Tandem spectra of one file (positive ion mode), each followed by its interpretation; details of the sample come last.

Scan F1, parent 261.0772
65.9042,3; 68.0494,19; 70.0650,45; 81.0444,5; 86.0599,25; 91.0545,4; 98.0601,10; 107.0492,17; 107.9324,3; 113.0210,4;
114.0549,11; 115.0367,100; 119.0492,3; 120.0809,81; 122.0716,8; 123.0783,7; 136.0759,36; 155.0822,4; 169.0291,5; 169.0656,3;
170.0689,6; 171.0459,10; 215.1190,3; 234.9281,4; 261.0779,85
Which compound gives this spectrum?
By mass alone: 120.0809 C8H10N+, 107.0492 C7H7O+, 81.0444 C4H5N2+, 70.0650 C4H8N+, 68.0494 C4H6N+. Often a marker: 120.0809 (phenylalanine immonium), 70.0650 (proline immonium); isomers are possible. tR 135 s.

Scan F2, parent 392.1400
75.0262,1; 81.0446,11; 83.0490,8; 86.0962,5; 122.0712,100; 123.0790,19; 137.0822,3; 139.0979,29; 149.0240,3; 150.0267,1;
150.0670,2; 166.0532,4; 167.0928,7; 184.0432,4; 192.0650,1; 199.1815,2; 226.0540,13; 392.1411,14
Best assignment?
By mass alone: 139.0979 C6H11N4+, 122.0712 C6H8N3+, 83.0490 C5H7O+, 81.0446 C4H5N2+. Formula candidates: C17H22N5O4S+, score 0.13. tR 137 s.

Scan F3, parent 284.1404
70.0649,6 <C4H8N+>; 84.0807,13 <C5H10N+>; 85.0840,7; 89.0595,15; 95.0598,5 <C5H7N2+>; 98.0600,11 <C5H8NO+>; 99.0437,11 <C5H7O2+>; 109.0759,100 <C6H9N2+>; 118.0650,16 <C8H8N+>; 120.0806,12 <C8H10N+>;
123.0787,9; 123.0915,27 <C7H11N2+>; 126.0922,8 <C7H12NO+>; 130.0650,21 <C9H8N+>; 146.0600,18 <C9H8NO+>; 148.0753,11 <C9H10NO+>; 153.1022,21 <C8H13N2O+>; 176.0708,40 <C10H10NO2+>; 178.0610,20 <C8H8N3O2+>; 204.9517,6;
224.1656,6; 254.1297,18 <C15H16N3O+ (loss of CH2O)>; 284.1405,65 <C16H18N3O2+ precursor>
Best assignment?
Tentative composition C16H18N3O2+. Estimated probability 0.68. tR 141 s.

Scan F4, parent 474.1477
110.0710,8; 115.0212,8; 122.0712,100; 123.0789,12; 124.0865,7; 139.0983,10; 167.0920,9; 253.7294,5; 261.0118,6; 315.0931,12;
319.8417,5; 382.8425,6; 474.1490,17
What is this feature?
By mass alone: 124.0865 C6H10N3+, 122.0712 C6H8N3+, 110.0710 C5H8N3+. Formula candidates: C17H24N5O11+, score 0.16. tR 141 s.

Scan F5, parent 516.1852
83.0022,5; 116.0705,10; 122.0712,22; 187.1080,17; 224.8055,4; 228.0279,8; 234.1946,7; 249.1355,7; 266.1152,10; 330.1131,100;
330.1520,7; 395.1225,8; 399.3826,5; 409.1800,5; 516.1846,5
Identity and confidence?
By mass alone: 122.0712 C6H8N3+, 116.0705 C5H10NO2+. tR 141 s.

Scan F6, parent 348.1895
61.0282,7 <C2H5O2+>; 65.9376,6; 70.0651,13 <C4H8N+>; 74.0599,13 <C3H8NO+>; 86.0964,13 <C5H12N+>; 103.0390,10 <C4H7O3+>; 136.0619,34; 138.0525,65 <C5H9NNaO2+>; 154.0855,8 <C8H12NO2+>; 175.0863,14 <C10H11N2O+>;
176.0903,23; 202.0973,8; 203.1011,31 <C6H16N2NaO4+>; 216.1130,13 <C12H17NaO2+•>; 217.1163,40 <C7H18N2NaO4+>; 224.8113,7; 229.0801,8; 235.1051,8 <C10H16N2NaO3+>; 239.1093,5; 251.1372,48 <C11H20N2NaO3+ (loss of C5H7NO)>;
260.1138,11 <C12H17N2NaO3+•>; 261.1145,7; 273.1053,9; 304.1314,14; 305.1334,100 <C13H20N3NaO4+•>; 348.1921,18 <C16H27N3NaO4+ precursor>
Which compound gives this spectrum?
C16H27N3NaO4+; most likely C16H27N3O4 as [M+Na]+. No structure assigned. A better scan would help confirm this. Estimated probability 0.87. tR 146 s.
Candidates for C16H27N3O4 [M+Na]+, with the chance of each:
Ile-Pro-Pro, CCC(C)C(N)C(=O)N1CCCC1C(=O)N1CCCC1C(=O)O: 0.14
Leu-Pro-Pro, CC(C)CC(N)C(=O)N1CCCC1C(=O)N1CCCC1C(=O)O: 0.04
other: 0.82

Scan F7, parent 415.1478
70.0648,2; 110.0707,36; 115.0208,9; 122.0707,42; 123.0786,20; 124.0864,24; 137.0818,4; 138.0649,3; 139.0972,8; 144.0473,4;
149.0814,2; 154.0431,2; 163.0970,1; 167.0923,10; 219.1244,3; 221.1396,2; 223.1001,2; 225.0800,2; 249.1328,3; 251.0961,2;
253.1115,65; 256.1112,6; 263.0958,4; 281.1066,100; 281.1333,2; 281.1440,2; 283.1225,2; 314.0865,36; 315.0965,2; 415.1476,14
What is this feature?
By mass alone: 139.0972 C6H11N4+, 124.0864 C6H10N3+, 122.0707 C6H8N3+, 110.0707 C5H8N3+. Often a marker: 110.0707 (histidine immonium); isomers are possible. Formula candidates: C17H27N4O4S2+, score 0.11. tR 146 s.

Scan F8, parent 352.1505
70.0650,4 <C4H8N+>; 72.0806,13 <C4H10N+>; 86.0960,4; 87.9327,3; 116.1421,5; 120.0808,23 <C8H10N+>; 136.0757,11 <C8H10NO+>; 150.0545,4 <C8H8NO2+>; 161.1067,5 <C10H13N2+>; 174.1028,100 <C10H12N3+>;
175.1105,31 <C10H13N3+•>; 188.1184,19 <C11H14N3+>; 199.1094,5; 209.9870,4; 217.1221,4 <C14H17O2+>; 281.1554,4; 308.1614,22 <C15H22N3O4+ (loss of CO2)>
Best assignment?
Tentative composition C16H22N3O6+. The call may need more than this one scan. Estimated probability 0.58. tR 147 s.
Candidates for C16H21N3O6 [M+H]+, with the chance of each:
Phe-Glu-Gly, NC(Cc1ccccc1)C(=O)NC(CCC(=O)O)C(=O)NCC(=O)O: 0.40
other: 0.60

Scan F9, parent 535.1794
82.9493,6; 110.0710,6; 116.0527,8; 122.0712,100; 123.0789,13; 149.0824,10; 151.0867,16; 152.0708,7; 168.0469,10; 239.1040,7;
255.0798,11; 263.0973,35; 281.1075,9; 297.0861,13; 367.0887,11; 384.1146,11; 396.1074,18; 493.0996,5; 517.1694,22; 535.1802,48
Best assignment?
Losses from the precursor: H2O to 517.1694. Formula candidates: C28H25F2N4O5+, score 0.52; C25H26F3N4O6+, score 0.20. If C28H25F2N4O5+: assigned ions: 517.1694 C28H23F2N4O4+, 297.0861 C16H13N2O4+, 263.0973 C17H12FN2+, 255.0798 C19H11O+, 239.1040 C8H16FN2O5+, 168.0469 C5H8F2NO3+, 122.0712 C6H8N3+, 110.0710 C5H8N3+. tR 148 s.

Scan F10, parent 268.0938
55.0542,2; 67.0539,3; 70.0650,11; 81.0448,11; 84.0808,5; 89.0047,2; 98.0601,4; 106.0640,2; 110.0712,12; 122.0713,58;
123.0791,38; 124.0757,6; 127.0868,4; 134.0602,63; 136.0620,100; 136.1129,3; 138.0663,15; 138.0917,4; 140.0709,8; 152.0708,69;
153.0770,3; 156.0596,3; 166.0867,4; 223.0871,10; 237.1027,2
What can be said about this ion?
By mass alone: 152.0708 C8H10NO2+, 140.0709 C7H10NO2+, 138.0663 C6H8N3O+, 124.0757 C7H10NO+, 122.0713 C6H8N3+, 110.0712 C5H8N3+, 84.0808 C5H10N+, 81.0448 C4H5N2+, 70.0650 C4H8N+. tR 148 s.

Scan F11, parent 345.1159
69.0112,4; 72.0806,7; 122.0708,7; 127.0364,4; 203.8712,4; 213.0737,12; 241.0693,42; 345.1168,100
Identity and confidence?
Losses from the precursor: C5H8O4 to 213.0737. By mass alone: 122.0708 C6H8N3+, 72.0806 C4H10N+. tR 149 s.

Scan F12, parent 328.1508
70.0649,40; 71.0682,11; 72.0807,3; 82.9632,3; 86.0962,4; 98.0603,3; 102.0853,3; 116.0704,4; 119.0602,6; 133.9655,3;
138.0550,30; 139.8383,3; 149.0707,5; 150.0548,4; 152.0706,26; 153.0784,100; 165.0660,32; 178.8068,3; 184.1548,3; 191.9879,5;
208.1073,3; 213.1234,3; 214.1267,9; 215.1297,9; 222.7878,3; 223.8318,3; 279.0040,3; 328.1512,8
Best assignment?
By mass alone: 152.0706 C8H10NO2+, 138.0550 C7H8NO2+, 119.0602 C7H7N2+, 70.0649 C4H8N+. Often a marker: 70.0649 (proline immonium); isomers are possible. Formula candidates: C14H22N3O6+, score 0.38. tR 149 s.

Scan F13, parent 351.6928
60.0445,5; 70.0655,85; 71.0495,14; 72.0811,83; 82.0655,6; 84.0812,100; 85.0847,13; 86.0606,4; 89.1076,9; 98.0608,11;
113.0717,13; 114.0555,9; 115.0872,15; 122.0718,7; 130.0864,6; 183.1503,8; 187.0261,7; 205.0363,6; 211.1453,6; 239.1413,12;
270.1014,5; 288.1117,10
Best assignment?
By mass alone: 130.0864 C6H12NO2+, 115.0872 C5H11N2O+, 114.0555 C5H8NO2+, 89.1076 C4H13N2+, 84.0812 C5H10N+, 82.0655 C5H8N+, 72.0811 C4H10N+, 71.0495 C4H7O+, 70.0655 C4H8N+, 60.0445 C2H6NO+. Often a marker: 84.0812 (lysine or pipecolate immonium), 70.0655 (proline immonium); isomers are possible. tR 151 s.

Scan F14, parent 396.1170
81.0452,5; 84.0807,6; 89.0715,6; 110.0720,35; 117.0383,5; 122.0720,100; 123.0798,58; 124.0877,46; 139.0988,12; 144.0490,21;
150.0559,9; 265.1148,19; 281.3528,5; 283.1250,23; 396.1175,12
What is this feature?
By mass alone: 89.0715 C3H9N2O+, 84.0807 C5H10N+, 81.0452 C4H5N2+. tR 154 s.

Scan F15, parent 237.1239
54.0338,8 <C3H4N+>; 55.0419,11; 55.9348,17; 56.0358,6; 59.0607,6 <C2H7N2+>; 70.0233,7; 70.0654,24 <C4H8N+>; 81.0451,56 <C4H5N2+>; 82.0530,16; 93.0702,6 <C7H9+>;
110.0719,8; 114.8927,6; 120.0809,11 <C8H10N+>; 122.0723,22 <C8H10O+•>; 123.0798,100 <C8H11O+>; 124.0833,7; 137.0823,6; 151.0401,34; 164.0721,6; 208.0975,6 <C11H14NO3+ (loss of CH3N)>
Annotation?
Tentative composition C12H17N2O3+. Estimated probability 0.71. tR 154 s.
Candidates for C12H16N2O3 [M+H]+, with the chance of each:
Hexobarbital, CN1C(=O)NC(=O)C(C)(C2=CCCCC2)C1=O: 0.29
Cyclobarbital, CCC1(C2=CCCCC2)C(=O)NC(=O)NC1=O: 0.07
other: 0.64

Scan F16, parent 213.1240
55.0178,3; 55.0541,9 <C4H7+>; 55.9341,2; 67.0541,6 <C5H7+>; 69.0698,9 <C5H9+>; 70.0650,100 <C4H8N+>; 72.0807,4; 75.0655,1; 79.0542,2; 81.0697,5 <C6H9+>;
83.0492,3; 83.0850,2; 85.0759,12 <C4H9N2+>; 86.0965,3; 93.0699,3; 95.0854,5 <C7H11+>; 97.0648,9 <C6H9O+>; 98.0601,2; 107.0858,2; 111.0554,2;
116.0705,10 <C5H10NO2+ (loss of C5H7NO)>; 122.1461,2; 138.8357,1; 145.9747,1
Which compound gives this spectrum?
Tentatively Pro-Pro, O=C(O)C1CCCN1C(=O)C1CCCN1 or a related isomer (C10H16N2O3, [M+H]+). Class: Carboxylic acids and derivatives. Estimated probability 0.55. tR 155 s.
Candidates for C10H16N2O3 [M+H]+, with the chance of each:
Pro-Pro, O=C(O)C1CCCN1C(=O)C1CCCN1: 0.55
other: 0.45

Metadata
Organism or sample type: Burkholderia
Instrument: Orbitrap ID-X
Medium: M9
Method: Orbitrap ID-X LC-MS/MS
Extract: butanol
Study: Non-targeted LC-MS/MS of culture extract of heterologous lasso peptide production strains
